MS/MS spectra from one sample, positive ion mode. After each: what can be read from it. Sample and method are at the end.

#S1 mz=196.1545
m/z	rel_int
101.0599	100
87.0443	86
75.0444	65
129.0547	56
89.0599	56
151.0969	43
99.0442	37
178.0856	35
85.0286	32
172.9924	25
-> Ion C8H22NO4+, likely [M+NH4]+ of C8H18O4; structure open. Estimated probability 0.81. Retention 62 s.
Peaks: 151.0969 C6H15O4+ (loss of C2H7N); 101.0599 C5H9O2+ (loss of C3H13NO2); 99.0442 C5H7O2+ (loss of C3H15NO2); 89.0599 C4H9O2+; 87.0443 C4H7O2+; 85.0286 C4H5O2+; 75.0444 C3H7O2+

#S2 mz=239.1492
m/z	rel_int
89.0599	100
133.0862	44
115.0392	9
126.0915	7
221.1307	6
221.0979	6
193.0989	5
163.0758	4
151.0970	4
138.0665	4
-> [M+H]+ of C10H22O6; a weak lead is pentaethylene glycol, OCCOCCOCCOCCOCCO or something close to it. A better scan would help confirm this. Estimated probability 0.53. Retention 125 s.
Candidates for C10H22O6 [M+H]+, with the chance of each: pentaethylene glycol, OCCOCCOCCOCCOCCO, p=0.39; something else, p=0.61
Peaks: 133.0862 C6H13O3+; 115.0392 C5H7O3+; 89.0599 C4H9O2+

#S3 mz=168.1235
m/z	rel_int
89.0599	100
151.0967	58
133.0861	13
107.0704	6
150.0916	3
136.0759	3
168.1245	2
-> [M+NH4]+ of C6H14O4, probably Triethylene glycol, OCCOCCOCCO. Class: Organooxygen compounds. Estimated probability 0.81. Retention 42 s.
Candidates for C6H14O4 [M+NH4]+, with the chance of each: Triethylene glycol, OCCOCCOCCO, p=0.81; something else, p=0.19
Peaks: 168.1245 C6H18NO4+ precursor; 151.0967 C6H15O4+ (loss of NH3); 133.0861 C6H13O3+ (loss of H2O + NH3); 107.0704 C4H11O3+ (piece *OCCOCCO); 89.0599 C4H9O2+ (piece *CCOCCO)

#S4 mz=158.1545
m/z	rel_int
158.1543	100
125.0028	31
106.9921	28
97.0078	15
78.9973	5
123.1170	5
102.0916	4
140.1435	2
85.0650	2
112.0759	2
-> Ion formula C9H20NO+; adduct and structure open. A better scan would help confirm this. Retention 40 s.

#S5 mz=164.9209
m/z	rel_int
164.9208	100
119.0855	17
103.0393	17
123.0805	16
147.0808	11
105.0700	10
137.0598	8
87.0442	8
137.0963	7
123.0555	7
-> Not annotated. Retention 46 s.

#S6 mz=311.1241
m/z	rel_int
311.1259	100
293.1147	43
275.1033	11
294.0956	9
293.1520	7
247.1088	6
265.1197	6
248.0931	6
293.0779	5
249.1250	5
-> Ion C14H19N2O6+, likely [M+H]+ of C14H18N2O6; structure open. Retention 64 s.

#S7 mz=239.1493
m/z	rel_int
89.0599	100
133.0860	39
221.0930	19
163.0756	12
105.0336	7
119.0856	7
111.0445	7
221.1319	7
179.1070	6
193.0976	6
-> Ranked ion formulas (unconfirmed): C10H23O6+ 0.54. Top candidate: [M+H]+ of C10H22O6. Under C10H23O6+: assigned ions: 133.0860 C6H13O3+, 119.0856 C9H11+, 111.0445 C6H7O2+, 105.0336 C7H5O+, 89.0599 C4H9O2+. Retention 61 s.

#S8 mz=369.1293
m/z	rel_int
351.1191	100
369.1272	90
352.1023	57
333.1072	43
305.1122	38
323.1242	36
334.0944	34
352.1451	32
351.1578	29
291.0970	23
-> Precursor loses NH3 to 352.1023, H2O to 351.1191, 2 H2O to 333.1072, CH2O2 + H2O to 305.1122. Retention 122 s.

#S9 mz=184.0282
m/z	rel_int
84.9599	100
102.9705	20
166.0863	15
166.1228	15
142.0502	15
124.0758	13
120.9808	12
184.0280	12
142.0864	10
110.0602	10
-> Reads as inorganic or metal-containing ion. A better scan would help confirm this. Estimated probability 0.78. Retention 97 s.

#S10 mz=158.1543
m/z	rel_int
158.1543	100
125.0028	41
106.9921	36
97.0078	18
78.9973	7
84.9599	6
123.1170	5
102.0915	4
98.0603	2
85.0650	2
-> Ion formula C9H20NO+; adduct and structure open. A better scan would help confirm this. Retention 47 s.

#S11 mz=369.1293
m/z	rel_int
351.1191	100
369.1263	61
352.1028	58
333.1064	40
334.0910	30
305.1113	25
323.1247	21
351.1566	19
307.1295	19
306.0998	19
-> Precursor loses NH3 to 352.1028, H2O to 351.1191, CH2O2 to 323.1247. Retention 114 s.

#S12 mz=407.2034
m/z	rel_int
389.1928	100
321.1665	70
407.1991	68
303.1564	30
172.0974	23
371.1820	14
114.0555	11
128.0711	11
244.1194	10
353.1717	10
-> Precursor loses H2O to 389.1928, 2 H2O to 371.1820. By mass alone: 172.0974 C8H14NO3+, 128.0711 C6H10NO2+, 114.0555 C5H8NO2+. Ranked ion formulas (unconfirmed): C17H31N2O9+ 0.50; C18H35N2O4S2+ 0.29. Retention 48 s.

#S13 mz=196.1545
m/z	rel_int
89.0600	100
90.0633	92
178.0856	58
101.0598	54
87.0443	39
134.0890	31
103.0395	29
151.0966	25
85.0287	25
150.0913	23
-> Ion formula probably C8H22NO4+. Retention 78 s.

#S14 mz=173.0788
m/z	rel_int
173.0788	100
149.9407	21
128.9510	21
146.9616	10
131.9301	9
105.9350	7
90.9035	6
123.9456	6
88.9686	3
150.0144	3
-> Reads as inorganic or metal-containing ion. A better scan would help confirm this. Estimated probability 0.78. Retention 47 s.

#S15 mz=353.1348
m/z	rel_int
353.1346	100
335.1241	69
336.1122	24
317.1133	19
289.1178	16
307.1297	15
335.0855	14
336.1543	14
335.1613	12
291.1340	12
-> Ion formula probably C16H21N2O7+. Estimated probability 0.60. Retention 118 s.
Peaks: 353.1346 C16H21N2O7+ precursor; 335.1241 C16H19N2O6+ (loss of H2O); 317.1133 C16H17N2O5+ (loss of 2 H2O); 307.1297 C15H19N2O5+ (loss of CH2O2); 291.1340 C15H19N2O4+ (loss of CH2O3); 289.1178 C15H17N2O4+ (loss of CH2O2 + H2O)

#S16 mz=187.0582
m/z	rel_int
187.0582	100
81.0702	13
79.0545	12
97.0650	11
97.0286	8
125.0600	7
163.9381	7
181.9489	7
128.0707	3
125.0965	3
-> Ion formula probably C6H12NaO5+. A better scan would help confirm this. Retention 40 s.

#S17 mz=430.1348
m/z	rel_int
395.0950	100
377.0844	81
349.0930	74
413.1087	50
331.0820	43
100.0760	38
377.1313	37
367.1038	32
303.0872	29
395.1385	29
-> Ion formula C18H24NO11+; adduct and structure open. Estimated probability 0.98. Retention 113 s.
Peaks: 413.1087 C18H21O11+ (loss of NH3); 377.1313 C15H23NO10+•; 367.1038 C17H19O9+ (loss of CH5NO2); 349.0930 C17H17O8+ (loss of CH7NO3); 331.0820 C17H15O7+ (loss of CH9NO4); 303.0872 C16H15O6+

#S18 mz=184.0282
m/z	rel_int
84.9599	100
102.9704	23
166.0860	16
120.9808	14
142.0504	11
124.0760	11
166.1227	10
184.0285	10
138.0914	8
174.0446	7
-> Reads as inorganic or metal-containing ion. A better scan would help confirm this. Estimated probability 0.78. Retention 101 s.

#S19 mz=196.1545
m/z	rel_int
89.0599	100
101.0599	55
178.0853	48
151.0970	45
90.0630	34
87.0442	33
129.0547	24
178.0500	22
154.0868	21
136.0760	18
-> Ion formula probably C8H22NO4+. Retention 72 s.

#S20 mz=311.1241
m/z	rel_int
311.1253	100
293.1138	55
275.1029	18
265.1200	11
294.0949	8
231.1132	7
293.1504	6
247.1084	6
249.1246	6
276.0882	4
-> Ion C14H19N2O6+, likely [M+H]+ of C14H18N2O6; structure open. Estimated probability 0.87. Retention 80 s.
Peaks: 311.1253 C14H19N2O6+ precursor; 293.1138 C14H17N2O5+ (loss of H2O); 275.1029 C14H15N2O4+ (loss of 2 H2O); 249.1246 C13H17N2O3+ (loss of CH2O3); 247.1084 C13H15N2O3+ (loss of CH2O2 + H2O); 231.1132 C13H15N2O2+ (loss of CH4O4)

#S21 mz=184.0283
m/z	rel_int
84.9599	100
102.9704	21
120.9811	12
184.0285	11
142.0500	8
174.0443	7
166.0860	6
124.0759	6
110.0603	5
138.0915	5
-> Reads as inorganic or metal-containing ion. A better scan would help confirm this. Estimated probability 0.78. Retention 107 s.

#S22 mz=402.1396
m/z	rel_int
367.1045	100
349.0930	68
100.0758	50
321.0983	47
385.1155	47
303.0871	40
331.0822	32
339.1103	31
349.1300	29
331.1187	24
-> Ion formula C17H24NO10+; adduct and structure open. Estimated probability 1.00. Retention 110 s.
Peaks: 349.0930 C17H17O8+ (loss of 2 H2O + NH3); 331.0822 C17H15O7+ (loss of H9NO3); 321.0983 C16H17O7+ (loss of CH7NO3); 303.0871 C16H15O6+ (loss of CH9NO4)

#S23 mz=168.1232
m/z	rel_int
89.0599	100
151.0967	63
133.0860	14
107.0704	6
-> [M+NH4]+ of C6H14O4, probably Triethylene glycol, OCCOCCOCCO. Class: Organooxygen compounds. Estimated probability 0.81. Retention 67 s.
Candidates for C6H14O4 [M+NH4]+, with the chance of each: Triethylene glycol, OCCOCCOCCO, p=0.81; something else, p=0.19
Peaks: 151.0967 C6H15O4+ (loss of NH3); 133.0860 C6H13O3+ (loss of H2O + NH3); 107.0704 C4H11O3+ (piece *OCCOCCO); 89.0599 C4H9O2+ (piece *CCOCCO)

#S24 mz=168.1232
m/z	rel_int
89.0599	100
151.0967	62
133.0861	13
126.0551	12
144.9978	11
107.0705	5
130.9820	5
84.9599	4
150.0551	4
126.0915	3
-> [M+NH4]+ of C6H14O4, probably Triethylene glycol, OCCOCCOCCO. Class: Organooxygen compounds. Estimated probability 0.79. Retention 51 s.
Candidates for C6H14O4 [M+NH4]+, with the chance of each: Triethylene glycol, OCCOCCOCCO, p=0.79; something else, p=0.21
Peaks: 151.0967 C6H15O4+ (loss of NH3); 133.0861 C6H13O3+ (loss of H2O + NH3); 107.0705 C4H11O3+ (piece *OCCOCCO); 89.0599 C4H9O2+ (piece *CCOCCO)

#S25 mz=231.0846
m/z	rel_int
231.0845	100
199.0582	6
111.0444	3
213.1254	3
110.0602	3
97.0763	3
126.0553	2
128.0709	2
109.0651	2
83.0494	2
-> Ion C8H16NaO6+, likely [M+Na]+ of C8H16O6; structure open. Retention 55 s.

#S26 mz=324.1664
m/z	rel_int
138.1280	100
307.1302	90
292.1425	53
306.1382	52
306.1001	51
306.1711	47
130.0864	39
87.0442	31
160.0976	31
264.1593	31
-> Ion C13H26NO8+, likely [M+H]+ of C13H25NO8; structure open. A better scan would help confirm this. Estimated probability 0.78. Retention 40 s.
Peaks: 160.0976 C7H14NO3+; 138.1280 C9H16N+; 130.0864 C6H12NO2+; 87.0442 C4H7O2+

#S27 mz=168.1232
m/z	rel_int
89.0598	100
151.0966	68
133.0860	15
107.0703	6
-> [M+NH4]+ of C6H14O4, probably Triethylene glycol, OCCOCCOCCO. Class: Organooxygen compounds. Estimated probability 0.81. Retention 73 s.
Candidates for C6H14O4 [M+NH4]+, with the chance of each: Triethylene glycol, OCCOCCOCCO, p=0.81; something else, p=0.19
Peaks: 151.0966 C6H15O4+ (loss of NH3); 133.0860 C6H13O3+ (loss of H2O + NH3); 107.0703 C4H11O3+ (piece *OCCOCCO); 89.0598 C4H9O2+ (piece *CCOCCO)

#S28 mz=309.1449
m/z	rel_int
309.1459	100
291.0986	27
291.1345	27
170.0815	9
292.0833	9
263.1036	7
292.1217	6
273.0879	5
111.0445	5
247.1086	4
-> Ion formula probably C15H21N2O5+. Estimated probability 0.59. Retention 115 s.
Peaks: 309.1459 C15H21N2O5+ precursor; 291.1345 C15H19N2O4+ (loss of H2O); 263.1036 C13H15N2O4+ (loss of C2H6O); 247.1086 C13H15N2O3+ (loss of C2H6O2); 170.0815 C8H12NO3+; 111.0445 C6H7O2+

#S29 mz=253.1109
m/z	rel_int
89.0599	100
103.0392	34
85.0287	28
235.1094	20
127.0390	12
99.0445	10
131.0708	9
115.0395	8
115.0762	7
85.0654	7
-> By mass alone: 131.0708 C6H11O3+, 103.0392 C4H7O3+, 89.0599 C4H9O2+, 85.0654 C5H9O+. Often a marker: 89.0599 (polyethylene glycol unit); isomers are possible. Ranked ion formulas (unconfirmed): C10H21O5S+ 0.09. Retention 50 s.

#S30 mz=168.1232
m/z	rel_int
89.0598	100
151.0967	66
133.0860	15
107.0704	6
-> [M+NH4]+ of C6H14O4, probably Triethylene glycol, OCCOCCOCCO. Class: Organooxygen compounds. Estimated probability 0.81. Retention 62 s.
Candidates for C6H14O4 [M+NH4]+, with the chance of each: Triethylene glycol, OCCOCCOCCO, p=0.81; something else, p=0.19
Peaks: 151.0967 C6H15O4+ (loss of NH3); 133.0860 C6H13O3+ (loss of H2O + NH3); 107.0704 C4H11O3+ (piece *OCCOCCO); 89.0598 C4H9O2+ (piece *CCOCCO)

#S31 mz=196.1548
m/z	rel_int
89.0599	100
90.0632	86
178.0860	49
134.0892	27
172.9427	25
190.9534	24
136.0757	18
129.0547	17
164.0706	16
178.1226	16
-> Ion formula probably C8H22NO4+. Retention 45 s.

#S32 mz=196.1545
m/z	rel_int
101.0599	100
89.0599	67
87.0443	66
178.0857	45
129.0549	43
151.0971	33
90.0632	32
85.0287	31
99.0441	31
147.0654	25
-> Ion C8H22NO4+, likely [M+NH4]+ of C8H18O4; structure open. Estimated probability 0.80. Retention 67 s.
Peaks: 151.0971 C6H15O4+ (loss of C2H7N); 101.0599 C5H9O2+ (loss of C3H13NO2); 99.0441 C5H7O2+ (loss of C3H15NO2); 89.0599 C4H9O2+; 87.0443 C4H7O2+; 85.0287 C4H5O2+

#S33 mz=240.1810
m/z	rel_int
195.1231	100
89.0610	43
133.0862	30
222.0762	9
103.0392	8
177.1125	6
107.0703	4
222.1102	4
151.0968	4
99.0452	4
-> Ion C10H26NO5+, likely [M+NH4]+ of C10H22O5; structure open. A better scan would help confirm this. Estimated probability 0.85. Retention 119 s.
Peaks: 195.1231 C8H19O5+ (loss of C2H7N); 177.1125 C8H17O4+ (loss of C2H9NO); 107.0703 C4H11O3+; 103.0392 C4H7O3+

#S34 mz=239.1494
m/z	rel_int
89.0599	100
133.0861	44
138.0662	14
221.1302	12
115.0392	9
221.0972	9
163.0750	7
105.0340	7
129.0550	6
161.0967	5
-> Ranked ion formulas (unconfirmed): C10H23O6+ 0.63. Top candidate: [M+H]+ of C10H22O6. Under C10H23O6+: assigned ions: 133.0861 C6H13O3+, 129.0550 C6H9O3+, 115.0392 C5H7O3+, 105.0340 C7H5O+, 89.0599 C4H9O2+. Retention 118 s.

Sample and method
Source given for the study: environmental samples
Instrument: Q Exactive
Study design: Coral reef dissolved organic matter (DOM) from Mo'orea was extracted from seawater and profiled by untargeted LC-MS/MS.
Setting: coral reef, Mo'orea
Method: Q Exactive LC-MS/MS, PPL extract
Material: seawater DOM (PPL extract)
Project: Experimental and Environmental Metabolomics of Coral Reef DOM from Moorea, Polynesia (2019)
